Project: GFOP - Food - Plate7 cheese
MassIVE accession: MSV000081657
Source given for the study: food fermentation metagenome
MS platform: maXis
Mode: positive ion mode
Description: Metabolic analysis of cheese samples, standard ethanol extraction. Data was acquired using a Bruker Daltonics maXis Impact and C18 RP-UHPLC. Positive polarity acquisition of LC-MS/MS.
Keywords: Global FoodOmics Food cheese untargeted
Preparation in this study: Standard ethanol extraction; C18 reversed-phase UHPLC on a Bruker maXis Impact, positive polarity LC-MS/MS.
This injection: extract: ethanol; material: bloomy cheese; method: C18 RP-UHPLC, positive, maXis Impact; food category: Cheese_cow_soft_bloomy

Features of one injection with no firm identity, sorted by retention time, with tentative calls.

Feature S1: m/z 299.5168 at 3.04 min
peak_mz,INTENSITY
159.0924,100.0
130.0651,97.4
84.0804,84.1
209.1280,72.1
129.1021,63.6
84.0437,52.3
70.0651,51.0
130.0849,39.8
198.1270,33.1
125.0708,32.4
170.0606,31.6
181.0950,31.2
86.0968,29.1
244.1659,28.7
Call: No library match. No confident formula. Small ions: 86.0968 C5H12N+, 84.0804 C5H10N+, 84.0437 C4H6NO+, 70.0651 C4H8N+.

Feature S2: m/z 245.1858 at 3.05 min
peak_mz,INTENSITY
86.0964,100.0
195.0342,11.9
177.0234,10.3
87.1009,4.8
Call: C12H25N2O3+; most likely C12H24N2O3 as [M+H]+. No structure assigned. Class: Carboxylic acids and derivatives.
Possible structures for C12H24N2O3 [M+H]+ (probability): Leucylleucine, CC(C)CC(N)C(=O)NC(CC(C)C)C(=O)O 32%; H-Leu-Ile-OH, CCC(C)C(NC(=O)C(N)CC(C)C)C(=O)O 4%; none of these 64%
Fragment ions: 86.0964: C5H12N+

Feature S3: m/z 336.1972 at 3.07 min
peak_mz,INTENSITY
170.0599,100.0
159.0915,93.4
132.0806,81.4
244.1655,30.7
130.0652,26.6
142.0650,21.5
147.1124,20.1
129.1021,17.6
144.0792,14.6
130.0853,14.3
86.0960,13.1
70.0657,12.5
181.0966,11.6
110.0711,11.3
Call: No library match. No confident formula. Small ions: 142.0650 C10H8N+, 132.0806 C9H10N+, 130.0652 C9H8N+, 110.0711 C5H8N3+, 86.0960 C5H12N+, 70.0657 C4H8N+.

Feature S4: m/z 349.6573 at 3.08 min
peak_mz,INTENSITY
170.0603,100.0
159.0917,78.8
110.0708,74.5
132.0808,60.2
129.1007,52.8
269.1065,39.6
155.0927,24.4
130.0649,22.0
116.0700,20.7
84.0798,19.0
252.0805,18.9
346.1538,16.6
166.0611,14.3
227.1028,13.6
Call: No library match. No confident formula. Small ions: 132.0808 C9H10N+, 130.0649 C9H8N+, 116.0700 C5H10NO2+, 110.0708 C5H8N3+.

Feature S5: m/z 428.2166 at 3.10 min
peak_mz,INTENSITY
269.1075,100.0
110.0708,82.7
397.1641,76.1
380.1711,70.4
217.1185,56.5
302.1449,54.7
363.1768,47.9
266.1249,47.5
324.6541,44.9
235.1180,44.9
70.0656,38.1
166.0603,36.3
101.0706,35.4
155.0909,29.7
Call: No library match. No confident formula. Small ions: 110.0708 C5H8N3+, 101.0706 C4H9N2O+, 70.0656 C4H8N+.

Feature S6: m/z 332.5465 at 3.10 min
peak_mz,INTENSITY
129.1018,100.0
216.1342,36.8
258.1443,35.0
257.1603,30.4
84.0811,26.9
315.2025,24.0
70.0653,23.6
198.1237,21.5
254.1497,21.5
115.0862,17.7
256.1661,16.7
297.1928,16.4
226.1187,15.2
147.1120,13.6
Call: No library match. No confident formula. Small ions: 115.0862 C5H11N2O+, 84.0811 C5H10N+, 70.0653 C4H8N+.

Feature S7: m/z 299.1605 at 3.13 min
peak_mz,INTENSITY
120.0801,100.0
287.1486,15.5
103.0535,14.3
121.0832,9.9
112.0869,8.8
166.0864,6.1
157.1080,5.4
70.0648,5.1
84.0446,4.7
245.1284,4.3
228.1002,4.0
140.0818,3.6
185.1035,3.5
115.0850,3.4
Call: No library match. Tentative formulas, best first: C14H23N2O5+, score 0.21. Small ions: 166.0864 C9H12NO2+, 157.1080 C6H13N4O+, 120.0801 C8H10N+, 112.0869 C5H10N3+, 103.0535 C8H7+, 70.0648 C4H8N+.

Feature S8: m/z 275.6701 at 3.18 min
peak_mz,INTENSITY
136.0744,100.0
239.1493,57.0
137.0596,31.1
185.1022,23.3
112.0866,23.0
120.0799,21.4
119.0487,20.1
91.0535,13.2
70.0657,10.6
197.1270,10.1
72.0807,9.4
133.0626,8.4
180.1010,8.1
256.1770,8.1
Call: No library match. No confident formula. Small ions: 72.0807 C4H10N+, 70.0657 C4H8N+.

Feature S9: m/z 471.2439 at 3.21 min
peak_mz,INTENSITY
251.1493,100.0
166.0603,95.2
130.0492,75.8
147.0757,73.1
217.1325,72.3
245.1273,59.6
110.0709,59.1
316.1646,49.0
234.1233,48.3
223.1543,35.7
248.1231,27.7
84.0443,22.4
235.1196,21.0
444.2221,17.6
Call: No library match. No confident formula. Small ions: 147.0757 C5H11N2O3+, 130.0492 C5H8NO3+, 110.0709 C5H8N3+, 84.0443 C4H6NO+.

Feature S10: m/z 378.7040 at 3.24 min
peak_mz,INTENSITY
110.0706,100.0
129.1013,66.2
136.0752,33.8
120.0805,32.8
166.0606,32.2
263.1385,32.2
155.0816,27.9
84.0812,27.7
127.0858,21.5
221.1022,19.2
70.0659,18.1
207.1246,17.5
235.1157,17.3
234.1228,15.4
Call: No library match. No confident formula. Small ions: 155.0816 C7H11N2O2+, 120.0805 C8H10N+, 110.0706 C5H8N3+, 84.0812 C5H10N+.

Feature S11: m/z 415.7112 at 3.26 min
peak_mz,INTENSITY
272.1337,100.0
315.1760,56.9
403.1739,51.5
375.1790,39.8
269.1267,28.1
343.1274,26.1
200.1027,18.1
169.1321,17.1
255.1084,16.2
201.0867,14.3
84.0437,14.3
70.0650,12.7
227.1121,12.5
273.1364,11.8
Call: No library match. No confident formula. Small ions: 84.0437 C4H6NO+, 70.0650 C4H8N+.

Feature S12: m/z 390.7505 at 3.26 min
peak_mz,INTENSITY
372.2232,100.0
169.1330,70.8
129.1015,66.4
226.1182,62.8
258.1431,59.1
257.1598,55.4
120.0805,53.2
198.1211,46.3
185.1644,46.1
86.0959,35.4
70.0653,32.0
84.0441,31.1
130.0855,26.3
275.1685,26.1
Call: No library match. No confident formula. Small ions: 120.0805 C8H10N+, 86.0959 C5H12N+, 84.0441 C4H6NO+, 70.0653 C4H8N+.

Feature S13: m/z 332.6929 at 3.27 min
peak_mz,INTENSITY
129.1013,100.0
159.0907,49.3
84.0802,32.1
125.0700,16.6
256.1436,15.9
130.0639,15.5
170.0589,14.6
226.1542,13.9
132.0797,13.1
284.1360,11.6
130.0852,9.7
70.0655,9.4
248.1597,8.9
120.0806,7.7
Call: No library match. No confident formula. Small ions: 120.0806 C8H10N+, 84.0802 C5H10N+, 70.0655 C4H8N+.

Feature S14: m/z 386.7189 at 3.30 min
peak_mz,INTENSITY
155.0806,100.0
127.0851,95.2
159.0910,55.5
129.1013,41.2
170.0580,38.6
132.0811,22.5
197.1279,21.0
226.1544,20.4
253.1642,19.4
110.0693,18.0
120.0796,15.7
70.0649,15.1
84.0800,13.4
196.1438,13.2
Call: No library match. No confident formula. Small ions: 159.0910 C10H11N2+, 132.0811 C9H10N+, 84.0800 C5H10N+, 70.0649 C4H8N+.

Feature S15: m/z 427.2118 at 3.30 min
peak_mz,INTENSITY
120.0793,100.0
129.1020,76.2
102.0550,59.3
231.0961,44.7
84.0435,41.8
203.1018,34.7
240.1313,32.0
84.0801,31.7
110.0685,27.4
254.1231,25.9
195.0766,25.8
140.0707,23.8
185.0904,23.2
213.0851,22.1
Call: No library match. No confident formula. Small ions: 140.0707 C7H10NO2+, 102.0550 C4H8NO2+, 84.0801 C5H10N+, 84.0435 C4H6NO+.
